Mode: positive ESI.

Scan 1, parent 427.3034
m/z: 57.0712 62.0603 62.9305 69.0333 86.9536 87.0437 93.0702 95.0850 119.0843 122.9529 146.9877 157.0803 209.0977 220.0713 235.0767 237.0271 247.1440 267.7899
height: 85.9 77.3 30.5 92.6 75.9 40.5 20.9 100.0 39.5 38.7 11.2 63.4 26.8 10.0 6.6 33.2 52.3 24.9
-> Ion formula probably C22H44NaO6+. This scan alone may not settle the call. It comes off at 5.5 min.

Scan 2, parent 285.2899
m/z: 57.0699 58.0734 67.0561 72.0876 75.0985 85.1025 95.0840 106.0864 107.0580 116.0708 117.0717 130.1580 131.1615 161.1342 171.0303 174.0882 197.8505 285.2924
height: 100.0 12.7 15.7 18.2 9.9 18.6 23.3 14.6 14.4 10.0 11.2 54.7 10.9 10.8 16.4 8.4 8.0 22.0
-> Ion C17H37N2O+, likely [M+H]+ of C17H36N2O; structure open. It comes off at 5.5 min.

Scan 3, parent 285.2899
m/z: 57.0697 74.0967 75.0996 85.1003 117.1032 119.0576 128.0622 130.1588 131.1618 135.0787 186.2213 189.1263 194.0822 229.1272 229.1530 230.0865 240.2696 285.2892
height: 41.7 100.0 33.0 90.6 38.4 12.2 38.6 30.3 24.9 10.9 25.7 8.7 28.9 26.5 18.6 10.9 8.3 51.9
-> Ion formula probably C17H37N2O+. Estimated probability 0.78. It comes off at 5.5 min.
Chance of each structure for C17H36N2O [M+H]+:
- 1-dodecyl-3-(2-methylpropyl)urea, CCCCCCCCCCCCNC(=O)NCC(C)C: 0.11
- 1-butyl-3-dodecylurea, CCCCCCCCCCCCNC(=O)NCCCC: 0.07
- hexadecylurea, CCCCCCCCCCCCCCCCNC(N)=O: 0.03
- something else: 0.79
Annotated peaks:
- 57.0697 = C4H9+
- 74.0967 = C4H12N+
- 85.1003 = C6H13+
- 130.1588 = C8H20N+
- 186.2213 = C12H28N+ (loss of C5H9NO)
- 285.2892 = precursor

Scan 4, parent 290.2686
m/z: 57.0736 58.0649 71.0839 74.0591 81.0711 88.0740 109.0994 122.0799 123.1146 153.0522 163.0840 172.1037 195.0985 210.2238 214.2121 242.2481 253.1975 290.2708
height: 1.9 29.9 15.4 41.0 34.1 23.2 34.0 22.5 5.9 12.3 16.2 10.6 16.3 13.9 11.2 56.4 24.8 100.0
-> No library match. No confident formula. Low-mass fragments fit 74.0591 C3H8NO+, 58.0649 C3H8N+. It comes off at 5.5 min.

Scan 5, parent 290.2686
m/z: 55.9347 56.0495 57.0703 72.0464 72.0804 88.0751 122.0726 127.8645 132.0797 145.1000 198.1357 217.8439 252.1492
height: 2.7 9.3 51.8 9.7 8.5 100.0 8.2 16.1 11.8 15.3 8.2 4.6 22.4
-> Ion C16H36NO3+, likely [M+H]+ of C16H35NO3; structure open. Estimated probability 0.81. It comes off at 5.5 min.
Chance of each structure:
- hydroxyhexadecanoate, CCCCCCCCCCCCCCC(O)C(=O)O as [M+NH4]+: 0.17
- 1-[bis(2-hydroxyethyl)amino]dodecan-2-ol, CCCCCCCCCCC(O)CN(CCO)CCO as [M+H]+: 0.04
- something else: 0.79
Annotated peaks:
- 56.0495 = C3H6N+
- 57.0703 = C4H9+
- 72.0804 = C4H10N+
- 88.0751 = C4H10NO+

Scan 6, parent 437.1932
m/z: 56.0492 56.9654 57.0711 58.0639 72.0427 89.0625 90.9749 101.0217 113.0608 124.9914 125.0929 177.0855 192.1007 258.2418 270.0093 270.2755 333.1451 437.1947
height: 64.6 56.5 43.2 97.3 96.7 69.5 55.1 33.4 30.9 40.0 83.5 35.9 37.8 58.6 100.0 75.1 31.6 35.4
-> Ion formula probably C24H30NaO6+. This scan alone may not settle the call. Much of the strong signal is not assigned to this ion. It comes off at 5.5 min.

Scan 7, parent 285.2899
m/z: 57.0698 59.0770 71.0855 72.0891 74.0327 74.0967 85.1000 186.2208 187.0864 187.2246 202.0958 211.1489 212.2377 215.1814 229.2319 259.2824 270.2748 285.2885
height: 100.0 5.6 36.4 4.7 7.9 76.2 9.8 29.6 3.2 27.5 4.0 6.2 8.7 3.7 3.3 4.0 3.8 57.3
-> The ion is C17H37N2O+. This scan alone may not settle the call. Estimated probability 0.92. It comes off at 5.5 min.
Annotated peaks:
- 57.0698 = C4H9+
- 71.0855 = C5H11+
- 74.0967 = C4H12N+
- 186.2208 = C12H28N+ (loss of C5H9NO)
- 212.2377 = C14H30N+ (loss of C3H7NO)
- 285.2885 = precursor

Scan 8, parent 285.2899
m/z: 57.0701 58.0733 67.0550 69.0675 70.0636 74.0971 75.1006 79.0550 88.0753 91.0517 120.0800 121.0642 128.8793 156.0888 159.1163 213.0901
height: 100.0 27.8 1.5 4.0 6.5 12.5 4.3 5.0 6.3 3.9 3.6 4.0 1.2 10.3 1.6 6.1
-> Tentatively 1,1,3,3-Tetrabutylurea, CCCCN(CCCC)C(O)=[N+](CCCC)CCCC (C17H36N2O, [M+H]+). This scan alone may not settle the call. Estimated probability 0.54. It comes off at 5.5 min.
Chance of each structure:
- 1,1,3,3-Tetrabutylurea, CCCCN(CCCC)C(O)=[N+](CCCC)CCCC as [M+H]+: 0.54
- 1,1-dibutyl-3-octylurea, CCCCCCCCNC(=O)N(CCCC)CCCC as [M+H]+: 0.04
- something else: 0.42
Annotated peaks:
- 57.0701 = C4H9+
- 74.0971 = C4H12N+
- 79.0550 = C6H7+
- 88.0753 = C4H10NO+

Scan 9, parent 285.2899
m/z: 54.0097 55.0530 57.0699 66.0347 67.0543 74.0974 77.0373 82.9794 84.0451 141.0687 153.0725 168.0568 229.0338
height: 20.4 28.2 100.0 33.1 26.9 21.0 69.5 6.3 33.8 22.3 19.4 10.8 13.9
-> Ion C17H37N2O+, likely [M+H]+ of C17H36N2O; structure open. This scan alone may not settle the call. Estimated probability 0.93. It comes off at 5.5 min.
Chance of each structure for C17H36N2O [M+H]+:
- 1-butyl-3-dodecylurea, CCCCCCCCCCCCNC(=O)NCCCC: 0.17
- something else: 0.83
Annotated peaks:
- 57.0699 = C4H9+
- 66.0347 = C4H4N+
- 67.0543 = C5H7+
- 84.0451 = C4H6NO+

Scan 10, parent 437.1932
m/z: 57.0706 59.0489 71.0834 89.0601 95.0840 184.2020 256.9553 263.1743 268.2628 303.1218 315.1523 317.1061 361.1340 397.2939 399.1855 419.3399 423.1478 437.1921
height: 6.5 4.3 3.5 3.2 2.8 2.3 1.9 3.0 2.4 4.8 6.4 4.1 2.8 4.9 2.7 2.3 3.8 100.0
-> Ion formula probably C24H30NaO6+. This scan alone may not settle the call. It comes off at 5.5 min.

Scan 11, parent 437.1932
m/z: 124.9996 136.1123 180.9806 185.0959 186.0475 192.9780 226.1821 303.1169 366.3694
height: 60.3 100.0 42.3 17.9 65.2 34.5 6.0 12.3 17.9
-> Ion formula probably C24H30NaO6+. This scan alone may not settle the call. It comes off at 5.5 min.

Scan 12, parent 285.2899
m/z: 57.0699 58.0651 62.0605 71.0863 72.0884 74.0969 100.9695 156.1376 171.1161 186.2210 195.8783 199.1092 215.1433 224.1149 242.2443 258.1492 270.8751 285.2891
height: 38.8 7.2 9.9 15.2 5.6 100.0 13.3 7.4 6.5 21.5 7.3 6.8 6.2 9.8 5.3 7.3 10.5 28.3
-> The ion is C17H37N2O+. This scan alone may not settle the call. Estimated probability 0.92. It comes off at 5.6 min.
Annotated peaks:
- 57.0699 = C4H9+
- 58.0651 = C3H8N+
- 62.0605 = C2H8NO+
- 71.0863 = C5H11+
- 74.0969 = C4H12N+
- 156.1376 = C9H18NO+
- 186.2210 = C12H28N+ (loss of C5H9NO)
- 285.2891 = precursor

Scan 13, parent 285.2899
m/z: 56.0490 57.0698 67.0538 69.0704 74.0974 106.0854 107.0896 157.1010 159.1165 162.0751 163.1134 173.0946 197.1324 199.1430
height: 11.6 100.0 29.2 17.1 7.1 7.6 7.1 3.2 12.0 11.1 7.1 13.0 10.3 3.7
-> Ion C17H37N2O+, likely [M+H]+ of C17H36N2O; structure open. Estimated probability 0.81. It comes off at 5.6 min.
Chance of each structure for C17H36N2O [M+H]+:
- N-[3-(Dimethylamino)propyl]dodecanamide, CCCCCCCCCCCC(=O)NCCCN(C)C: 0.30
- something else: 0.70
Annotated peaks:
- 56.0490 = C3H6N+
- 57.0698 = C4H9+
- 67.0538 = C5H7+
- 69.0704 = C5H9+

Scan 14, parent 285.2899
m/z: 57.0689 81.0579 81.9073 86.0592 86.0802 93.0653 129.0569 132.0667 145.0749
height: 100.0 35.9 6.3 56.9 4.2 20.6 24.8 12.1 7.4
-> Ion C17H37N2O+, likely [M+H]+ of C17H36N2O; structure open. Class: Organic carbonic acids and derivatives. This scan alone may not settle the call. Estimated probability 0.93. It comes off at 5.6 min.
Chance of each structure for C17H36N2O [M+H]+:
- 1-butyl-3-dodecylurea, CCCCCCCCCCCCNC(=O)NCCCC: 0.17
- something else: 0.83
Annotated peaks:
- 57.0689 = C4H9+
- 86.0592 = C4H8NO+

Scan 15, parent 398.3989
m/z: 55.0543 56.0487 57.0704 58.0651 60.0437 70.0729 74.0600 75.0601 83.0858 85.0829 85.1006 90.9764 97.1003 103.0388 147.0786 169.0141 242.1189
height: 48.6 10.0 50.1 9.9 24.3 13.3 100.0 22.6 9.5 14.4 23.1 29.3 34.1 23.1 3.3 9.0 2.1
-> Ion formula probably C25H52NO2+. Estimated probability 0.68. It comes off at 5.6 min.
Annotated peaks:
- 55.0543 = C4H7+
- 56.0487 = C3H6N+
- 57.0704 = C4H9+
- 58.0651 = C3H8N+
- 60.0437 = C2H6NO+
- 74.0600 = C3H8NO+
- 83.0858 = C6H11+
- 85.1006 = C6H13+
- 97.1003 = C7H13+

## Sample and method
Organism or sample type: Tunicata
Mass spectrometer: 6545 Q-TOF LC/MS
Preparation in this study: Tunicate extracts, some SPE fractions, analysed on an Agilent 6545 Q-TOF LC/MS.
This injection: material: tunicate; method: Agilent 6545 Q-TOF LC/MS
Project: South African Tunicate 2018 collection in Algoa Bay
